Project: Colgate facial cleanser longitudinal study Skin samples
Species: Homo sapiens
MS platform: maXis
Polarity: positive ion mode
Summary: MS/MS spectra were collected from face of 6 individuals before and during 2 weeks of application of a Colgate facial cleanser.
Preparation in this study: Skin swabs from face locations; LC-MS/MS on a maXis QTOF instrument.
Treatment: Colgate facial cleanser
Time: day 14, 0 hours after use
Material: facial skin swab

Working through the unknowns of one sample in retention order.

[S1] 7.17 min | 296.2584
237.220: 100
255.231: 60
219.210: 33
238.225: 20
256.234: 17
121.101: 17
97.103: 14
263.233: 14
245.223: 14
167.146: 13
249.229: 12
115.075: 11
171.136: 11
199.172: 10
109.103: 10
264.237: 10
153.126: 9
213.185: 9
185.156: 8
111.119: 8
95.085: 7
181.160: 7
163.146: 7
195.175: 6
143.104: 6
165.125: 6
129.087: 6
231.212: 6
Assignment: Ion formula probably C18H34NO2+. This scan alone may not settle the call. Estimated probability 0.82.
Fragment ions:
95.085 = C7H11+
115.075 = C6H11O2+ (C12H23N lost)
121.101 = C9H13+ (C9H21NO2 lost)
153.126 = C10H17O+ (C8H17NO lost)
171.136 = C10H19O2+ (C8H15N lost)
181.160 = C12H21O+ (C6H13NO lost)
195.175 = C13H23O+ (C5H11NO lost)
213.185 = C13H25O2+ (C5H9N lost)
219.210 = C16H27+ (C2H7NO2 lost)
237.220 = C16H29O+ (C2H5NO lost)
255.231 = C16H31O2+ (C2H3N lost)

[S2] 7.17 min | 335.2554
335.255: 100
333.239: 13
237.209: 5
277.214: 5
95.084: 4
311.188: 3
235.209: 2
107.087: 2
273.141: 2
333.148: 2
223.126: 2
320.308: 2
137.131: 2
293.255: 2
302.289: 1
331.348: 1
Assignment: Ion formula probably C19H36NaO3+. This ion alone may not settle the call.

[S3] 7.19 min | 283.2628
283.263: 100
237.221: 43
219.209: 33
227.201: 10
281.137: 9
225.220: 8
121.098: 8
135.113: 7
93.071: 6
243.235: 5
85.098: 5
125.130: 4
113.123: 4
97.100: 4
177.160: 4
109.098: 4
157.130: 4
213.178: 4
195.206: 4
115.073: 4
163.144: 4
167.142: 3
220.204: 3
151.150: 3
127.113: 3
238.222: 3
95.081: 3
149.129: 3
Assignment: Likely the lipid FA 16:1 ethyl ester (C18H34O2, [M+H]+). Estimated probability 0.75.
Fragment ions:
97.100 = C7H13+ (C11H22O2 lost)
127.113 = C8H15O+ (C10H20O lost)
167.142 = C11H19O+ (C7H16O lost)
219.209 = C16H27+ (C2H8O2 lost)
225.220 = C15H29O+ (C3H6O lost)
227.201 = C14H27O2+ (C4H8 lost)
237.221 = C16H29O+ (C2H6O lost)
283.263 = C18H35O2+ (precursor)

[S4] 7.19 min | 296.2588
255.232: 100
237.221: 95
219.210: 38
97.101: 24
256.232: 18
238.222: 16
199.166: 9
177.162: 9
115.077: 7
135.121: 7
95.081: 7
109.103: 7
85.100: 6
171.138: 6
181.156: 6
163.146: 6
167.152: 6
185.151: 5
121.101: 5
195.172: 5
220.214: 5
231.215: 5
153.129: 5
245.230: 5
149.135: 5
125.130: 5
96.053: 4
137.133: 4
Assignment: Ion formula probably C18H34NO2+. This scan alone may not settle the call. Estimated probability 0.82.
Fragment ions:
85.100 = C6H13+
97.101 = C7H13+ (C11H21NO2 lost)
121.101 = C9H13+ (C9H21NO2 lost)
137.133 = C10H17+ (C8H17NO2 lost)
171.138 = C10H19O2+ (C8H15N lost)
219.210 = C16H27+ (C2H7NO2 lost)
237.221 = C16H29O+ (C2H5NO lost)
255.232 = C16H31O2+ (C2H3N lost)

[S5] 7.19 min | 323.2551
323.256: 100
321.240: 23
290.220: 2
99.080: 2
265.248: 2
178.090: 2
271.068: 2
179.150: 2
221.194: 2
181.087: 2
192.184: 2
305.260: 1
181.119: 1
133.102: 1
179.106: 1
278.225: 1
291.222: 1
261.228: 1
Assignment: Composition C20H35O3+; not identified further. This scan alone may not settle the call.

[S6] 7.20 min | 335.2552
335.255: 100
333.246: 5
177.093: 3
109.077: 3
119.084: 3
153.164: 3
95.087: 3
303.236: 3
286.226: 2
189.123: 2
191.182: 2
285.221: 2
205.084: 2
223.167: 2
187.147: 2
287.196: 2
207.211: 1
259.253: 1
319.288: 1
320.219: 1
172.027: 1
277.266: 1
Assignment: Ion formula probably C21H35O3+. This scan alone may not settle the call.

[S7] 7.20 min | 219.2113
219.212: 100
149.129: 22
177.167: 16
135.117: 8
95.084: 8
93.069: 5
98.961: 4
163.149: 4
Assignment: Ion formula probably C16H27+.

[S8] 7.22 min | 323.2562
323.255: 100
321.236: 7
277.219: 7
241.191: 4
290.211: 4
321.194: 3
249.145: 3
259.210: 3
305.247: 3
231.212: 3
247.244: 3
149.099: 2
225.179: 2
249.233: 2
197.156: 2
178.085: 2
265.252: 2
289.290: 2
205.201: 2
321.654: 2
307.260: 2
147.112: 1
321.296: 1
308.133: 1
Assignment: Composition C20H35O3+; not identified further. This scan alone may not settle the call.

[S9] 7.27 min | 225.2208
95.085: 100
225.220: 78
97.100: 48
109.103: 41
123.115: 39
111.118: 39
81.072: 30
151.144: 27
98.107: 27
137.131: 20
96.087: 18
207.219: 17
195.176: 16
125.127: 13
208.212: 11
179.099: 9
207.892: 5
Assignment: Composition C15H29O+; not identified further. This scan alone may not settle the call. Estimated probability 0.98.
Fragment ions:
95.085 = C7H11+ (C8H18O lost)
97.100 = C7H13+ (C8H16O lost)
111.118 = C8H15+ (C7H14O lost)
137.131 = C10H17+ (C5H12O lost)
195.176 = C13H23O+ (C2H6 lost)
225.220 = C15H29O+ (precursor)

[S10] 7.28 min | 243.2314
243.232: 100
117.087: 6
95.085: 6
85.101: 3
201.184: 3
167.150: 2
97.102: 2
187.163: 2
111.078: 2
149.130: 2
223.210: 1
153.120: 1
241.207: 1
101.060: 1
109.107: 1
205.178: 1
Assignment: Composition C15H31O2+; not identified further.

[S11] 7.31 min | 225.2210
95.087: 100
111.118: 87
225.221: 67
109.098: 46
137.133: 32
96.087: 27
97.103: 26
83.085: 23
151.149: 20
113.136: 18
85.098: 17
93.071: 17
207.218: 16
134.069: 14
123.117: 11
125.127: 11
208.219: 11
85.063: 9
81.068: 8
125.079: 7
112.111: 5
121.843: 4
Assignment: Composition C15H29O+; not identified further. This scan alone may not settle the call.

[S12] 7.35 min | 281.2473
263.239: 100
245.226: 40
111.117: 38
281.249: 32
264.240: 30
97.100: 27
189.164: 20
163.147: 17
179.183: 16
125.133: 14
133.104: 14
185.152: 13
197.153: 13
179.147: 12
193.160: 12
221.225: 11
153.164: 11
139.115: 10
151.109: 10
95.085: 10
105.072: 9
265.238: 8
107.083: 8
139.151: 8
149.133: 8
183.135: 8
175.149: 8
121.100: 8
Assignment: C18H33O2+; most likely C18H32O2 as [M+H]+. No structure assigned.

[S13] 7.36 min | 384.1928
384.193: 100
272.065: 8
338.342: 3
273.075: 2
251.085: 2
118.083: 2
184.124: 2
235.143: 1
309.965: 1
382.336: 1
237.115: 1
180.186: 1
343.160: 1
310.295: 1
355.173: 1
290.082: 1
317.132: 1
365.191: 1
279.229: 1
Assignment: Composition C24H27NNaO2+; not identified further. This ion alone may not settle the call.

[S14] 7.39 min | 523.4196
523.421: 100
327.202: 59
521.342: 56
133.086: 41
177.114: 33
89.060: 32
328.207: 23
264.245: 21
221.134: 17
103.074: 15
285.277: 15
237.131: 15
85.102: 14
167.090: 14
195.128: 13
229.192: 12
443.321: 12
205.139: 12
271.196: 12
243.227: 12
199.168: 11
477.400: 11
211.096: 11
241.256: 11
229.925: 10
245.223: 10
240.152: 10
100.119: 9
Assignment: Ion formula probably C28H59O8+.

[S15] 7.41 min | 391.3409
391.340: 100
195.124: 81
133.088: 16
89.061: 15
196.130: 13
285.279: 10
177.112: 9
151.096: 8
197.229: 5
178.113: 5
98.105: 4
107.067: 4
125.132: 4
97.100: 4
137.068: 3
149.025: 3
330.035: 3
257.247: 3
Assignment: C22H47O5+; most likely C22H46O5 as [M+H]+. No structure assigned. Likely class: Organooxygen compounds. This scan alone may not settle the call. Estimated probability 0.89.
Ranked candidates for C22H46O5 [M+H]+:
47% 2-[2-[2-(2-tetradecoxyethoxy)ethoxy]ethoxy]ethanol, CCCCCCCCCCCCCCOCCOCCOCCOCCO
53% something else
Fragment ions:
97.100 = C7H13+
125.132 = C9H17+
151.096 = C6H15O4+
195.124 = C8H19O5+ (C14H28 lost)
285.279 = C18H37O2+ (C4H10O3 lost)
391.340 = C22H47O5+ (precursor)
